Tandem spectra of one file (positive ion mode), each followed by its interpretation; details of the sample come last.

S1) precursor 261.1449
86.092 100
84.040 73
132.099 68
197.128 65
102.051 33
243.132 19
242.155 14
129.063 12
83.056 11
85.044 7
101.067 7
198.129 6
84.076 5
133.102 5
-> Best ion formula, uncertain: C11H21N2O5+. A better scan would help confirm this. tR 1.0 min.

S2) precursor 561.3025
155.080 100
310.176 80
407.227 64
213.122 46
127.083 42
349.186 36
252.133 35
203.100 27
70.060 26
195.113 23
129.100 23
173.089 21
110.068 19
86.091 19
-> Best ion formula, uncertain: C27H41N6O7+. A better scan would help confirm this. (p = 0.70). tR 2.9 min.
Assigned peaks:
- 195.113 = C10H15N2O2+
- 213.122 = C10H17N2O3+
- 252.133 = C12H18N3O3+
- 310.176 = C15H24N3O4+
- 349.186 = C17H25N4O4+
Possible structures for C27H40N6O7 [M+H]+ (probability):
- 0.30 NCC(=O)N1CCCC1C(=O)N1CCCC1C(=O)N1CCCC1C(=O)N1CCCC1C(=O)N1CCCC1C(=O)O
- 0.04 O=C(NCC(=O)N1CCCC1C(=O)N1CCCC1C(=O)N1CCCC1C(=O)N1CCCC1C(=O)O)C1CCCN1 (in silico)
- 0.66 none of these

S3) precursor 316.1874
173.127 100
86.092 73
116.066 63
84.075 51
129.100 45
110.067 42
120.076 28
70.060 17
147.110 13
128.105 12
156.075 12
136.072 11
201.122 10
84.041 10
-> Ion C14H26N3O5+, likely [M+H]+ of C14H25N3O5; structure open. tR 2.9 min.

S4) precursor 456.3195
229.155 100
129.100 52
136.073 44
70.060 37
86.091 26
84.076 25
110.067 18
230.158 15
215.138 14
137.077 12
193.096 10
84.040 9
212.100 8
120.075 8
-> Best ion formula, uncertain: C22H42N5O5+. (p = 0.56). tR 3.1 min.
Assigned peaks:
- 193.096 = C10H13N2O2+
- 229.155 = C11H21N2O3+

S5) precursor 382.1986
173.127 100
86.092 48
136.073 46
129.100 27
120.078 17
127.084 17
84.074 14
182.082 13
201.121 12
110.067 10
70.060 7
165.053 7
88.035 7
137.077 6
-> Ion C16H29N3NaO6+, likely [M+Na]+ of C16H29N3O6; structure open. Another ion of the same compound would help confirm this. (p = 0.74). tR 3.2 min.
Assigned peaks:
- 110.067 = C3H9N3Na+
- 127.084 = C4H12N2NaO+
- 173.127 = C8H17N2O2+
- 182.082 = C9H12NO3+

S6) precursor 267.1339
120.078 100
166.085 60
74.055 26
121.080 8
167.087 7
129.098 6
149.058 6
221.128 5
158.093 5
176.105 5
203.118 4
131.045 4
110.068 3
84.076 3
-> [M+H]+ of C13H18N2O4; probably H-Thr-Phe-OH, CC(O)C(N)C(=O)NC(Cc1ccccc1)C(=O)O or a near isomer. Class: Carboxylic acids and derivatives. (p = 0.81). tR 1.6 min.
Assigned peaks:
- 131.045 = C4H7N2O3+ (loss of C9H12O)
- 166.085 = C9H12NO2+ (loss of C4H7NO2)
- 203.118 = C12H15N2O+ (loss of CH2O2 + H2O)
- 221.128 = C12H17N2O2+ (loss of CH2O2)
Possible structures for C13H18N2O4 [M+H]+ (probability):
- 0.81 H-Thr-Phe-OH, CC(O)C(N)C(=O)NC(Cc1ccccc1)C(=O)O
- 0.19 none of these

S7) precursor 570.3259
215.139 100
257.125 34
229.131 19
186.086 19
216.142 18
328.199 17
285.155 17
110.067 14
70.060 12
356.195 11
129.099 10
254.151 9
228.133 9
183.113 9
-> Ion C25H44N7O8+, likely [M+H]+ of C25H43N7O8; structure open. (p = 0.72). tR 3.1 min.
Assigned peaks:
- 183.113 = C9H15N2O2+
- 186.086 = C7H12N3O3+
- 228.133 = C10H18N3O3+
- 257.125 = C10H17N4O4+

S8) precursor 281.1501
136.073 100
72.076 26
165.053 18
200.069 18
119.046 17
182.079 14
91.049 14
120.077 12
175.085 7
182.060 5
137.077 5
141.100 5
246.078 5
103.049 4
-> [M+H]+ of C14H20N2O4; probably Val-Tyr, CC(C)C(N)C(=O)NC(Cc1ccc(O)cc1)C(=O)O or a near isomer. Class: Carboxylic acids and derivatives. (p = 0.73). tR 1.3 min.
Assigned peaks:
- 91.049 = C2H7N2O2+ (loss of C12H14O2)
- 103.049 = C3H7N2O2+ (loss of C11H14O2)
- 119.046 = C3H7N2O3+ (loss of C11H14O)
- 165.053 = C9H9O3+ (loss of C5H12N2O)
- 175.085 = C10H11N2O+ (loss of C4H10O3)
- 182.060 = C12H8NO+ (loss of C2H13NO3)
- 200.069 = C12H10NO2+ (loss of C2H11NO2)
Possible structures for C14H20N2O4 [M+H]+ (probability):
- 0.73 Val-Tyr, CC(C)C(N)C(=O)NC(Cc1ccc(O)cc1)C(=O)O
- 0.04 2-(5-aminopentanoylamino)-3-(4-hydroxyphenyl)propanoic acid, NCCCCC(=O)NC(Cc1ccc(O)cc1)C(=O)O
- 0.23 none of these

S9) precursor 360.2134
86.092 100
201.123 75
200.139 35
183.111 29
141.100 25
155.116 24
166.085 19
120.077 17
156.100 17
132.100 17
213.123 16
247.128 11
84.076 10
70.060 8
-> Composition C16H30N3O6+; not identified further. Class: Polypeptides. (p = 1.00). tR 3.6 min.
Assigned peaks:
- 155.116 = C8H15N2O+
- 166.085 = C9H12NO2+ (loss of C7H18N2O4)
- 183.111 = C9H15N2O2+ (loss of C7H15NO4)
- 200.139 = C9H18N3O2+ (loss of C7H12O4)
- 213.123 = C10H17N2O3+ (loss of C6H13NO3)
- 247.128 = C10H19N2O5+ (loss of C6H11NO)

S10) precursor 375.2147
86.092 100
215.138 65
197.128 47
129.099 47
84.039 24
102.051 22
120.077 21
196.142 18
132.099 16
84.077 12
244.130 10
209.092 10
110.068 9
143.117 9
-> Best ion formula, uncertain: C17H31N2O7+. The call may need more than this one scan. tR 3.6 min.

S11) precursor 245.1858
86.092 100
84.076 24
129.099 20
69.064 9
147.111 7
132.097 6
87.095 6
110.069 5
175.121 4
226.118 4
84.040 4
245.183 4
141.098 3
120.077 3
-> Composition C12H25N2O3+; not identified further. A better scan would help confirm this. Some main peaks are unassigned, so the spectrum may be mixed. tR 2.8 min.

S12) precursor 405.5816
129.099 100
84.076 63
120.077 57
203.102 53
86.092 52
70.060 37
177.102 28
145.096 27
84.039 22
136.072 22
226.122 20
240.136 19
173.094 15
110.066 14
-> Fragments with one fitting formula: 145.096 C6H13N2O2+. No formula scored well. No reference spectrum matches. tR 3.1 min.

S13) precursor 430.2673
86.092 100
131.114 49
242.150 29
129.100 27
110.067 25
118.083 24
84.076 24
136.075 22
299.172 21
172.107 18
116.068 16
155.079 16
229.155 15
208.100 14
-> Best ion formula, uncertain: C19H36N5O6+. (p = 0.58). tR 3.0 min.
Assigned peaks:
- 172.107 = C7H14N3O2+
- 229.155 = C11H21N2O3+
- 242.150 = C11H20N3O3+ (loss of C8H16N2O3)

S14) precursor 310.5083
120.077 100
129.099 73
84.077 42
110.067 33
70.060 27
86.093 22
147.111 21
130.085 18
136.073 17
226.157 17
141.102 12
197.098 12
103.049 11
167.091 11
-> Fragments with one fitting formula: 103.049 C3H7N2O2+. No formula scored well. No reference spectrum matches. tR 3.2 min.

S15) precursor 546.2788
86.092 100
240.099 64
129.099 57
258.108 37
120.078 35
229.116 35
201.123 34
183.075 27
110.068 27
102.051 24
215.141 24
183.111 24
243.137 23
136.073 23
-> Ion C23H40N5O10+, likely [M+H]+ of C23H39N5O10; structure open. A better scan would help confirm this. (p = 0.91). tR 3.5 min.
Assigned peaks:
- 183.075 = C8H11N2O3+
- 183.111 = C9H15N2O2+
- 243.137 = C16H19O2+
- 258.108 = C10H16N3O5+

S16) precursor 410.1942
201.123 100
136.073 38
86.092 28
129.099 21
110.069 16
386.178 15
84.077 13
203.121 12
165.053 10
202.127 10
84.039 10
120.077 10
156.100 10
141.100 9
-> Tentatively Leu-Asp-Tyr, CC(C)CC(N)C(=O)NC(CC(=O)O)C(=O)NC(Cc1ccc(O)cc1)C(=O)O or a related isomer (C19H27N3O7, [M+H]+). A better scan would help confirm this. (p = 0.51). tR 3.2 min.
Assigned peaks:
- 156.100 = C8H14NO2+
- 165.053 = C9H9O3+

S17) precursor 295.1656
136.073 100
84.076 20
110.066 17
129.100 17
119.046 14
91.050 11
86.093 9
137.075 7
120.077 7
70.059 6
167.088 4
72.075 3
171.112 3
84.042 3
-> [M+H]+ of C15H22N2O4; probably H-Tyr-Leu-OH, CC(C)CC(NC(=O)C(N)Cc1ccc(O)cc1)C(=O)O or a near isomer. Class: Carboxylic acids and derivatives. A better scan would help confirm this. (p = 0.89). tR 3.1 min.
Assigned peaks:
- 91.050 = C2H7N2O2+
- 119.046 = C3H7N2O3+ (loss of C12H16O)
Possible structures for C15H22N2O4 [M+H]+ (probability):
- 0.36 H-Tyr-Leu-OH, CC(C)CC(NC(=O)C(N)Cc1ccc(O)cc1)C(=O)O
- 0.08 H-Tyr-Ile-OH, CCC(C)C(NC(=O)C(N)Cc1ccc(O)cc1)C(=O)O
- 0.56 none of these

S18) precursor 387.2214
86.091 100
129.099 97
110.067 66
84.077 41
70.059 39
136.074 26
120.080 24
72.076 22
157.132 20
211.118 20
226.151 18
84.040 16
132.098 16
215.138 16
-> No formula scored well. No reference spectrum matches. tR 3.2 min.

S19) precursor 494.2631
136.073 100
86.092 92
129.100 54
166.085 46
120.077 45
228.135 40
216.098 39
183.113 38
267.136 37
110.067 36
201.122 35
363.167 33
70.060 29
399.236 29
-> Best ion formula, uncertain: C23H36N5O7+. A better scan would help confirm this. (p = 0.66). tR 3.4 min.
Assigned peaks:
- 166.085 = C9H12NO2+
- 183.113 = C9H15N2O2+
- 216.098 = C8H14N3O4+

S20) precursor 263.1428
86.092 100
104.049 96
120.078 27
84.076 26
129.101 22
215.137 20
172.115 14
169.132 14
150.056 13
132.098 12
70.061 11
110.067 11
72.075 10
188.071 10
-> Composition C11H23N2O3S+; not identified further. Class: Carboxylic acids and derivatives. (p = 0.96). tR 2.7 min.
Assigned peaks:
- 104.049 = C7H6N+ (loss of C4H17NO3S)
- 169.132 = C9H17N2O+ (loss of C2H6O2S)
- 172.115 = C9H18NS+ (loss of C2H5NO3)

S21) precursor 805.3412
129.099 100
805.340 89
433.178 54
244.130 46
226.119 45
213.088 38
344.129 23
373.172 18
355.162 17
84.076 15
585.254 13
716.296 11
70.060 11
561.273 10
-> Best ion formula, uncertain: C32H53N8O14S+. (p = 0.58). tR 3.0 min.

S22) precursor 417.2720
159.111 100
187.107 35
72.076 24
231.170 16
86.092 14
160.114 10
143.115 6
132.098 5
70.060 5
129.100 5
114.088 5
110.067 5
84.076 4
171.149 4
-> Ion C19H37N4O6+, likely [M+H]+ of C19H36N4O6; structure open. A better scan would help confirm this. (p = 0.91). tR 3.6 min.
Assigned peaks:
- 159.111 = C7H15N2O2+
- 187.107 = C8H15N2O3+
- 231.170 = C11H23N2O3+ (loss of C8H14N2O3)
Possible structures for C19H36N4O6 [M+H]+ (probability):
- 0.10 CC(C)CC(NC(=O)C(NC(=O)C(NC(=O)C(N)CO)C(C)C)C(C)C)C(=O)O (in silico)
- 0.04 CCC(C)C(NC(=O)C(NC(=O)C(NC(=O)C(N)CO)C(C)C)C(C)C)C(=O)O (in silico)
- 0.86 none of these

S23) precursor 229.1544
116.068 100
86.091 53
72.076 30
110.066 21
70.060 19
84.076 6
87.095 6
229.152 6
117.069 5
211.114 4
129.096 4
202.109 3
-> Composition C11H21N2O3+; not identified further. A better scan would help confirm this. Some main peaks are unassigned, so the spectrum may be mixed. tR 2.7 min.

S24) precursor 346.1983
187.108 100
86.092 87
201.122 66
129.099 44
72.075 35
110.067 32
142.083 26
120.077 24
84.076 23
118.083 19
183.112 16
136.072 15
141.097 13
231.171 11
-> Composition C15H28N3O6+; not identified further. A better scan would help confirm this. tR 3.2 min.

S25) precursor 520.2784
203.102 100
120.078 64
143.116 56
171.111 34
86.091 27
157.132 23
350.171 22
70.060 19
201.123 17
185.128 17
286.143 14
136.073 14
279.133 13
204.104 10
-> Best ion formula, uncertain: C25H38N5O7+. (p = 0.71). tR 3.5 min.
Assigned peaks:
- 185.128 = C9H17N2O2+
- 203.102 = C8H15N2O4+
- 279.133 = C14H19N2O4+
- 286.143 = C17H20NO3+

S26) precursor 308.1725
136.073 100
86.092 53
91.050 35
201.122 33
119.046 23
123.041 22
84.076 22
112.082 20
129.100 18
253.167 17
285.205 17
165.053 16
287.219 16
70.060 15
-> Best ion formula, uncertain: C14H22N5O3+. The call may need more than this one scan. (p = 0.64). tR 3.4 min.
Assigned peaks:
- 91.050 = C2H7N2O2+
- 119.046 = C3H7N2O3+ (loss of C11H15N3)
- 253.167 = C12H21N4O2+ (loss of C2HNO)

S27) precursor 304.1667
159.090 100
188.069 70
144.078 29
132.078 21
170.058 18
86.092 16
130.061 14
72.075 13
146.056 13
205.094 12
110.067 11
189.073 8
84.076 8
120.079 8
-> Tentatively Val-trp, CC(C)C(N)C(=O)NC(Cc1c[nH]c2ccccc12)C(=O)O or a related isomer (C16H21N3O3, [M+H]+). Class: Carboxylic acids and derivatives. (p = 0.59). tR 3.2 min.
Assigned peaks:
- 130.061 = C4H8N3O2+ (loss of C12H14O)
- 146.056 = C4H8N3O3+ (loss of C12H14)
- 188.069 = C11H10NO2+ (loss of C5H12N2O)
Possible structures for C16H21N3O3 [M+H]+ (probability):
- 0.59 Val-trp, CC(C)C(N)C(=O)NC(Cc1c[nH]c2ccccc12)C(=O)O
- 0.07 2-(2-aminopentanoylamino)-3-(1H-indol-3-yl)propanoic acid, CCCC(N)C(=O)NC(Cc1c[nH]c2ccccc12)C(=O)O
- 0.04 tryptophylvaline, CC(C)C(NC(=O)C(N)Cc1c[nH]c2ccccc12)C(=O)O
- 0.30 none of these

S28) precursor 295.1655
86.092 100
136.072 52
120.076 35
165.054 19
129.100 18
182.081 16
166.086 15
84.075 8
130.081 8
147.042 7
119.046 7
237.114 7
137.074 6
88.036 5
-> Best ion formula, uncertain: C15H23N2O4+. A better scan would help confirm this. Some main peaks are unassigned, so the spectrum may be mixed. tR 2.5 min.

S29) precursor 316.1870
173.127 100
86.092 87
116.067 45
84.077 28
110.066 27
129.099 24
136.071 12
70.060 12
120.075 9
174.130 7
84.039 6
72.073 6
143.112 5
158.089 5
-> Ion C14H26N3O5+, likely [M+H]+ of C14H25N3O5; structure open. tR 3.0 min.

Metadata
Organism: Homo sapiens
Mass spectrometer: maXis
Sample: extract: ethyl acetate and methanol; clinical group: cystic fibrosis; material: sputum; method: Bruker maXis Impact II, C18 reversed-phase LC-MS/MS
Dataset: Longitudinal CF Sputum Samples
